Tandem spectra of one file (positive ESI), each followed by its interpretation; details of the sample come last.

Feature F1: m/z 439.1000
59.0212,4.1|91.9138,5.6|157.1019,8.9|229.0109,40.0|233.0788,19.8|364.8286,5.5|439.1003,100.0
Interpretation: Fragment formulas: 233.0788 C11H14NaO4+, 229.0109 C10H6NaO5+, 157.1019 C12H13+. Likely formula C21H20O9 ([M+Na]+, ion C21H20NaO9+). Retention time: 232 s.
Chance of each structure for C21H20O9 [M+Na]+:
Cleomiscosin C, COc1cc(C2Oc3c(OC)cc4ccc(=O)oc4c3OC2CO)cc(OC)c1O, p=0.21
COc1cc2ccc(=O)oc2c2c1OC(CO)C(c1ccc(O)c(OC)c1OC)O2, p=0.17
Aleuritin, COc1cc(C2Oc3c(OC)cc4oc(=O)ccc4c3OC2CO)cc(OC)c1O, p=0.09
COc1cc(C2Oc3c(c(CO)cc4ccc(=O)oc34)OC2CO)cc(CO)c1O, p=0.08
COc1cc(C2Oc3c(CO)cc4ccc(=O)oc4c3OC2CO)cc(CO)c1O, p=0.08
none of these, p=0.37

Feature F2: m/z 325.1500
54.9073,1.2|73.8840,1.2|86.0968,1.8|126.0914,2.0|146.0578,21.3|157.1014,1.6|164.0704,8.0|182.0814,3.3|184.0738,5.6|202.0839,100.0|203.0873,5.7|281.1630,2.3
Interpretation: Peaks explained: 202.0839 C10H13NNaO2+, 184.0738 C10H11NNaO+, 164.0704 C9H10NO2+, 146.0578 C7H9NNaO+. Likely formula C17H22N2O3 ([M+Na]+, ion C17H22N2NaO3+). Retention time: 190 s.

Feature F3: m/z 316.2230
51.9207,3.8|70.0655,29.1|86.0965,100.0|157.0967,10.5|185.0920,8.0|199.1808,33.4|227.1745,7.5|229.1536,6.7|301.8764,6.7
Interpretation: Likely formula C15H29N3O4 ([M+H]+, ion C15H30N3O4+). This scan alone may not settle the call. Retention time: 81 s.

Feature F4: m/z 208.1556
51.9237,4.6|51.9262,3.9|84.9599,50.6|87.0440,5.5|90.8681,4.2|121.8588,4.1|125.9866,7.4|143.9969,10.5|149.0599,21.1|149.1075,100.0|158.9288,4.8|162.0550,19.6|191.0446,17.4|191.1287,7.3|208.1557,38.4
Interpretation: Best ion formula, uncertain: C10H18N5+. The call may need more than this one scan. Retention time: 42 s.

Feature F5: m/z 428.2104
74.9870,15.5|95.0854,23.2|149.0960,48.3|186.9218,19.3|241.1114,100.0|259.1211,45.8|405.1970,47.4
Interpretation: By mass alone: 149.0960 C10H13O+, 95.0854 C7H11+. Formula: undetermined. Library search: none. Retention time: 370 s.

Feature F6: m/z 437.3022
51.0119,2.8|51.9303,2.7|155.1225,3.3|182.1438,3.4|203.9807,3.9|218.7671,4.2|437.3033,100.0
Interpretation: Composition C27H42NaO3+; not identified further. This ion alone may not settle the call. Retention time: 411 s.

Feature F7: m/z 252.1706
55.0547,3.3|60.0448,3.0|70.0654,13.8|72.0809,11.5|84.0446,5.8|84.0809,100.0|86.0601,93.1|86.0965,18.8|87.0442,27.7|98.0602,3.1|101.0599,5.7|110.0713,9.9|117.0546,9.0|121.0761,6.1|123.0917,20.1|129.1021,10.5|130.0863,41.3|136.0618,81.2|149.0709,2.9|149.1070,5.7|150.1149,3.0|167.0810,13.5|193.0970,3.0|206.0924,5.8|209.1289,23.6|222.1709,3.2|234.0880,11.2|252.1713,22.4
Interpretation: By mass alone: 130.0863 C6H12NO2+, 123.0917 C7H11N2+, 87.0442 C4H7O2+, 86.0601 C4H8NO+, 84.0809 C5H10N+. Often a marker: 84.0809 (lysine or pipecolate immonium); isomers are possible. Formula: undetermined. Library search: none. Retention time: 20 s.

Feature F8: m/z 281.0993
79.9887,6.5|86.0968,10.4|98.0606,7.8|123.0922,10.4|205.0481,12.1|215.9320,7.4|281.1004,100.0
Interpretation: Best ion formula, uncertain: C10H21N2O3S2+. This scan alone may not settle the call. Retention time: 139 s.
Chance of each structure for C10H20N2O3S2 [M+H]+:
H-met-met-oh, CSCCC(N)C(=O)NC(CCSC)C(=O)O, p=0.34
none of these, p=0.66

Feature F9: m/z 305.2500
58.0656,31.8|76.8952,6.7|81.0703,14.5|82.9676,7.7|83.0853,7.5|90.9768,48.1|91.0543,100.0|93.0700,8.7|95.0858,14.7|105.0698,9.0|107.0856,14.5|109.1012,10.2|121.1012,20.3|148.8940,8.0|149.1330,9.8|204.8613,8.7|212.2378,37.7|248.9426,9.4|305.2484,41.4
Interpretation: By mass alone: 105.0698 C8H9+, 95.0858 C7H11+, 91.0543 C7H7+, 81.0703 C6H9+, 58.0656 C3H8N+. Often a marker: 91.0543 (benzyl or tropylium); isomers are possible. Formula: undetermined. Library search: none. Retention time: 387 s.

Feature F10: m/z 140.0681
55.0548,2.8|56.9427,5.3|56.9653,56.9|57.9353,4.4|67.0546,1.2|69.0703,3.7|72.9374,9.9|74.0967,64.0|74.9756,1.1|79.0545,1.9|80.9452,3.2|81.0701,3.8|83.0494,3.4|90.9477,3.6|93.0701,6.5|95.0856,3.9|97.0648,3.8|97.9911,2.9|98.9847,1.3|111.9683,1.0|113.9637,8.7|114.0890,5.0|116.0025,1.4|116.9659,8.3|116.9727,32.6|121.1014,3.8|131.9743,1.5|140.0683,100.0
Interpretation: Best ion formula, uncertain: C5H11NNaO2+. The call may need more than this one scan. Some main peaks are unassigned, so the spectrum may be mixed. Retention time: 224 s.

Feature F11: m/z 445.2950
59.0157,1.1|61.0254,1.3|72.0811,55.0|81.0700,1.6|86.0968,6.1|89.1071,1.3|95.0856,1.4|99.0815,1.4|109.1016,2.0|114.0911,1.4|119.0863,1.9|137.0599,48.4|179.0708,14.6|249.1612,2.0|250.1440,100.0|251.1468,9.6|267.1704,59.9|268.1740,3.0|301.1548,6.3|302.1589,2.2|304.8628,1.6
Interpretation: Composition C27H41O5+; not identified further. This scan alone may not settle the call. Some main peaks are unassigned, so the spectrum may be mixed. Retention time: 202 s.

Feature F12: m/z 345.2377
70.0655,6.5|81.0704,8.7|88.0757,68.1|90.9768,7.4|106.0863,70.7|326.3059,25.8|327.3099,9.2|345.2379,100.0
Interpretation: By mass alone: 106.0863 C4H12NO2+, 88.0757 C4H10NO+, 81.0704 C6H9+, 70.0655 C4H8N+. Formula: undetermined. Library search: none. Retention time: 422 s.

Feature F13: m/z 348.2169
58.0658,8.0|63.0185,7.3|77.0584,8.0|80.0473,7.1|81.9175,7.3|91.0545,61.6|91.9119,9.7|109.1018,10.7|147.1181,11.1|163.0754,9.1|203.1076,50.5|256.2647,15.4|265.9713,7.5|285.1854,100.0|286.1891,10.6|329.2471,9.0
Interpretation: Best ion formula, uncertain: C20H30NO4+. This ion alone may not settle the call. Retention time: 314 s.

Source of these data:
Species: Rattus norvegicus
Acquired on: Q Exactive
Preparation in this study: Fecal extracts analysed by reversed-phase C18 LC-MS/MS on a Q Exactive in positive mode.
Treatment: control diet
Material: feces
Setting: chronic disruption of rhythms
Project: ONR Primary - Rat - fecal
